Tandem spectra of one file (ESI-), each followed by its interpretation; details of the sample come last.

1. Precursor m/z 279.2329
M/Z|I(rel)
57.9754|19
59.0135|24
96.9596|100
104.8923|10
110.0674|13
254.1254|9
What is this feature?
Ion formula probably C18H31O2-. May be an in-source fragment. Some main peaks are unassigned, so the spectrum may be mixed. Retention 64 s. Collision energy 35.

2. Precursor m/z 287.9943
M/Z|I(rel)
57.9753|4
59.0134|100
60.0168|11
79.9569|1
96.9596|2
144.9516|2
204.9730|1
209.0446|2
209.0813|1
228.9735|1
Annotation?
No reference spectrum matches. Formula candidates: C8H8N3O5P2- (42% of fragment height). By mass alone: 59.0134 C2H3O2-. Retention 56 s. Collision energy 35.

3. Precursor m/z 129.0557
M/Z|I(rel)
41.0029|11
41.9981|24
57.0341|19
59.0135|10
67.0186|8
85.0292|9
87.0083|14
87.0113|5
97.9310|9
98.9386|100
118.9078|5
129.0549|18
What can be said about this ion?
The ion is C6H9O3-. Some main peaks are unassigned, so the spectrum may be mixed. Retention 68 s. Collision energy 35.

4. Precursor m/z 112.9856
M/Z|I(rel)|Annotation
40.0189|4|
41.0029|4|
68.9953|100|CF3-
112.9850|1|precursor
Identity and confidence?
Tentatively Trifluoroacetic acid, O=C(O)C(F)(F)F or a related isomer (C2HF3O2, [M-H]-). (p = 0.52). Retention 53 s. Collision energy 35.
Structure candidates for C2HF3O2 [M-H]-, most likely first: Trifluoroacetic acid, O=C(O)C(F)(F)F: 0.49; not listed: 0.51

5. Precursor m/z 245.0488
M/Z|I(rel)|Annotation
59.0135|5|C2H3O2-
79.9569|63|
80.9647|60|HO3S-
81.9527|2|
81.9641|5|
108.0212|10|
109.0244|10|
110.9548|2|
143.9514|2|
165.0868|9|
166.0501|2|
166.0948|100|
167.0348|2|
197.0506|2|
What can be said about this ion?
Ion C10H13O5S-, likely [M-H]- of C10H14O5S; structure open. (p = 0.98). Retention 54 s. Collision energy 35.
Structure candidates for C10H14O5S [M-H]-, most likely first: (3-tert-butyl-4-hydroxyphenyl) hydrogen sulfate, CC(C)(C)c1cc(OS(=O)(=O)O)ccc1O: 0.17; not listed: 0.83

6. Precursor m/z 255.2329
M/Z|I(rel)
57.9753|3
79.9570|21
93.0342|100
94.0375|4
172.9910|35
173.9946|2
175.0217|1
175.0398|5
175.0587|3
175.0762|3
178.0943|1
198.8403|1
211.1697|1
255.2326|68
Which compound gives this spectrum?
Ion formula probably C16H31O2-. Retention 53 s. Collision energy 35.

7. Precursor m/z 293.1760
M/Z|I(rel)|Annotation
71.0135|17|C3H3O2-
78.9184|4|
79.9569|4|
96.9596|14|
136.0887|20|C9H12O-•
177.0914|6|C11H13O2-
192.1148|17|C12H16O2-•
193.1590|26|C13H21O-
205.1225|4|
220.1460|46|C14H20O2-•
221.1538|100|C14H21O2-
236.1045|42|C13H16O4-•
249.1848|6|C16H25O2-
293.1760|8|precursor
Annotation?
Likely CC(C)(C)C1=CC(O)(CCC(=O)O)C=C(C(C)(C)C)C1=O or a close isomer (C17H26O4, [M-H]-). (p = 0.83). Retention 55 s. Collision energy 35.
Structure candidates for C17H26O4 [M-H]-, most likely first: CC(C)(C)C1=CC(O)(CCC(=O)O)C=C(C(C)(C)C)C1=O: 0.48; not listed: 0.52

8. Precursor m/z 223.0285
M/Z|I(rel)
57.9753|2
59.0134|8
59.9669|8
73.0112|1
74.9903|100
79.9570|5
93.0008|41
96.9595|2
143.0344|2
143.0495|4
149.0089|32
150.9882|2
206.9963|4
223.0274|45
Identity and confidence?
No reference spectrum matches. Formula candidates: C7H11O6S- (88% of fragment height). If right, neutral C7H12O6S, [M-H]-. If C7H11O6S-: peaks explained: 206.9963 C6H7O6S-, 149.0089 C4H5O6-, 93.0008 C2H5O2S-, 74.9903 C2H3OS-, 59.0134 C2H3O2-. Retention 53 s. Collision energy 35.

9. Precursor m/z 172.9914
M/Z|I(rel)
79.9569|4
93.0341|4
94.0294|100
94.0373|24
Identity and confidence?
The ion is C6H5O4S-. Some main peaks are unassigned, so the spectrum may be mixed. Retention 68 s. Collision energy 35.

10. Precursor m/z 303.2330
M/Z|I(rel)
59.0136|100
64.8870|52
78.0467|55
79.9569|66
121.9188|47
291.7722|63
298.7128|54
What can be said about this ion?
Ion C20H31O2-, likely [M-H]- of C20H32O2; structure open. Some main peaks are unassigned, so the spectrum may be mixed. Retention 60 s. Collision energy 35.

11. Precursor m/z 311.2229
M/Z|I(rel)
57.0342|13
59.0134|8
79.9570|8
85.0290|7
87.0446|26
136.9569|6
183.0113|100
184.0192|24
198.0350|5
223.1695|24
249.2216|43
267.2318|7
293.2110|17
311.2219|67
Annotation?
Ion C18H31O4-, likely [M-H]- of C18H32O4; structure open. Retention 67 s. Collision energy 35.

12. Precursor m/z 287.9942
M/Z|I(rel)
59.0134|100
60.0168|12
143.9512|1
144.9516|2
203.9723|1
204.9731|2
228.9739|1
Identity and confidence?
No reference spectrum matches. Formula candidates: C8H8N3O5P2- (62% of fragment height). By mass alone: 59.0134 C2H3O2-. Retention 65 s. Collision energy 35.

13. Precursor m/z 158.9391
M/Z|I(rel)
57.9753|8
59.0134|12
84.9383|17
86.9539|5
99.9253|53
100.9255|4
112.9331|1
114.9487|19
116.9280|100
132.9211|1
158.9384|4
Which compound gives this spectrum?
Likely inorganic or metal-containing ion. (p = 0.80). Retention 55 s. Collision energy 35.

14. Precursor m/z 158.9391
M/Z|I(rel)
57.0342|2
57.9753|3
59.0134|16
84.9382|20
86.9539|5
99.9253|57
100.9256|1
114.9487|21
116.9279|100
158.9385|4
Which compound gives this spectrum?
Likely inorganic or metal-containing ion. (p = 0.80). Retention 63 s. Collision energy 35.

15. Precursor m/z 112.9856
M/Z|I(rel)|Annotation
40.0189|1|
41.0029|1|
68.9954|100|CF3-
112.9851|1|precursor
Best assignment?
Tentatively Trifluoroacetic acid, O=C(O)C(F)(F)F or a related isomer (C2HF3O2, [M-H]-). (p = 0.52). Retention 64 s. Collision energy 35.
Structure candidates for C2HF3O2 [M-H]-, most likely first: Trifluoroacetic acid, O=C(O)C(F)(F)F: 0.49; not listed: 0.51

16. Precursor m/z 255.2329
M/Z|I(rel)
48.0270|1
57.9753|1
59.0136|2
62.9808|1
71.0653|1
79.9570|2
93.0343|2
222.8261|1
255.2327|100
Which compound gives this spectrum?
The ion is C16H31O2-. May be an in-source fragment. Retention 65 s. Collision energy 35.

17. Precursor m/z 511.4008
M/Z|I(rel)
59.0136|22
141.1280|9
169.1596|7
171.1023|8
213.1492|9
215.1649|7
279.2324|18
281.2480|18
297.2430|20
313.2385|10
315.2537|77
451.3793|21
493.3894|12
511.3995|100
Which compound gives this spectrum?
Ion formula probably C30H55O6-. Retention 63 s. Collision energy 35.

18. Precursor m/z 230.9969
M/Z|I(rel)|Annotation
57.9753|2|
79.9569|2|
92.0263|52|C6H4O-•
93.0341|2|
108.0211|2|
109.0289|1|
110.9752|3|
123.0445|2|
136.0159|14|C7H4O3-•
151.0394|100|C8H7O3-
151.0757|2|
230.9957|2|precursor
Annotation?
Tentatively methyl-4-hydroxybenzoate O-sulfate, COC(=O)c1ccc(OS(=O)(=O)O)cc1 or a related isomer (C8H8O6S, [M-H]-). (p = 0.51). Retention 55 s. Collision energy 35.
Structure candidates for C8H8O6S [M-H]-, most likely first: methyl-4-hydroxybenzoate O-sulfate, COC(=O)c1ccc(OS(=O)(=O)O)cc1: 0.45; Vanillin-4-sulfate, COc1cc(C=O)ccc1OS(=O)(=O)O: 0.04; COC(=O)c1cccc(OS(=O)(=O)O)c1 (in silico): 0.03; not listed: 0.48

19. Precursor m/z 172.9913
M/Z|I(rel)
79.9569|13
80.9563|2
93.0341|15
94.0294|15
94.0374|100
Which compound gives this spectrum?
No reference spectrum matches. Formula: undetermined. Neutral losses: SO3 to 93.0341. By mass alone: 93.0341 C6H5O-. Retention 57 s. Collision energy 35.

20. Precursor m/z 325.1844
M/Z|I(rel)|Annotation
57.9753|3|
79.9570|7|
80.9648|2|
119.0496|3|
123.0446|3|
165.0915|3|
170.0037|4|
183.0114|100|C8H7O3S-
184.0191|13|C8H8O3S-•
197.0271|10|C9H9O3S-
198.0349|3|
207.8819|3|
245.0476|3|
325.1833|69|precursor
Best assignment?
Tentatively 4-dodecan-6-ylbenzenesulfonic acid, CCCCCCC(CCCCC)c1ccc(S(=O)(=O)O)cc1 or a related isomer (C18H30O3S, [M-H]-). Likely class: Benzene and substituted derivatives. (p = 0.52). Retention 54 s. Collision energy 35.
Structure candidates for C18H30O3S [M-H]-, most likely first: 4-dodecan-3-ylbenzenesulfonic acid, CCCCCCCCCC(CC)c1ccc(S(=O)(=O)O)cc1: 0.30; 4-dodecan-2-ylbenzenesulfonic acid, CCCCCCCCCCC(C)c1ccc(S(=O)(=O)O)cc1: 0.09; 4-dodecan-6-ylbenzenesulfonic acid, CCCCCCC(CCCCC)c1ccc(S(=O)(=O)O)cc1: 0.03; 4-(4,6,8-trimethylnonan-3-yl)benzenesulfonic acid, CCC(c1ccc(S(=O)(=O)O)cc1)C(C)CC(C)CC(C)C: 0.03; not listed: 0.55

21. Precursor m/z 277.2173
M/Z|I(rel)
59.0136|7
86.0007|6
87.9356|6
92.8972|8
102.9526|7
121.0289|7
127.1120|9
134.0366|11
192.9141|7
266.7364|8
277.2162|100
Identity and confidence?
Ion formula probably C18H29O2-. May be an in-source fragment. Retention 64 s. Collision energy 35.

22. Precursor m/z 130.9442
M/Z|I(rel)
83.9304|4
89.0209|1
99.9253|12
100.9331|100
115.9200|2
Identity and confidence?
Likely inorganic or metal-containing ion. (p = 0.80). Retention 66 s. Collision energy 35.

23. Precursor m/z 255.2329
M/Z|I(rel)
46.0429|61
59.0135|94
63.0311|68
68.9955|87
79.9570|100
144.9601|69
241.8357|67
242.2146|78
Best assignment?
Ion formula probably C16H31O2-. May be an in-source fragment. Some main peaks are unassigned, so the spectrum may be mixed. Retention 68 s. Collision energy 35.

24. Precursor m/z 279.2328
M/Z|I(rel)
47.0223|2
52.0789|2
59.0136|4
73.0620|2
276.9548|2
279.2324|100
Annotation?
Ion formula probably C18H31O2-. May be an in-source fragment. Retention 64 s. Collision energy 35.

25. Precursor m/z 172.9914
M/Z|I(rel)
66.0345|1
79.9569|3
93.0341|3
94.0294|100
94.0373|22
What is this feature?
The ion is C6H5O4S-. Some main peaks are unassigned, so the spectrum may be mixed. Retention 63 s. Collision energy 35.

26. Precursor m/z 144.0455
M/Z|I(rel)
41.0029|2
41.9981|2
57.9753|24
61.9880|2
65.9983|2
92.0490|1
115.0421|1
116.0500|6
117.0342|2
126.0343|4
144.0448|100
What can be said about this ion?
The ion is C9H6NO-. This scan alone may not settle the call. Retention 66 s. Collision energy 35.

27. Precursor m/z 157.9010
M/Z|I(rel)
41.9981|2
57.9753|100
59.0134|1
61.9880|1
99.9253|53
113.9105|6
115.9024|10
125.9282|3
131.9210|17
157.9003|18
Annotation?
Likely inorganic or metal-containing ion. (p = 0.80). Retention 53 s. Collision energy 35.

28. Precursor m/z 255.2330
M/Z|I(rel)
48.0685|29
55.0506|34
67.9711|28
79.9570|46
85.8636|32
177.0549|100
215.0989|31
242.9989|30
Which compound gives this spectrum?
Ion formula probably C16H31O2-. Some main peaks are unassigned, so the spectrum may be mixed. Retention 61 s. Collision energy 35.

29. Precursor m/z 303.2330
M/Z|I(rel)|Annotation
52.9044|11|
59.0134|88|C2H3O2-
73.9161|13|
73.9432|13|
113.0726|13|
115.1341|14|
192.2222|13|
203.7626|12|
259.2419|27|C19H31-
271.1197|18|
303.2323|100|precursor
What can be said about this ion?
Tentatively the lipid FA 20:4 (C20H32O2, [M-H]-). (p = 0.63). Retention 67 s. Collision energy 35.

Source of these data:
Organism: Homo sapiens
Mass spectrometer: Thermo Orbitrap Fusion Lumos Tribrid
Study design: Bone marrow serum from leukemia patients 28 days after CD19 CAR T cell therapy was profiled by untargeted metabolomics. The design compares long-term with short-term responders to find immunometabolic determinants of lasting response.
Material: bone marrow serum
Treatment: CD19 CAR T cell therapy
Method: HILIC negative
Time: day 28 after CAR T infusion
Clinical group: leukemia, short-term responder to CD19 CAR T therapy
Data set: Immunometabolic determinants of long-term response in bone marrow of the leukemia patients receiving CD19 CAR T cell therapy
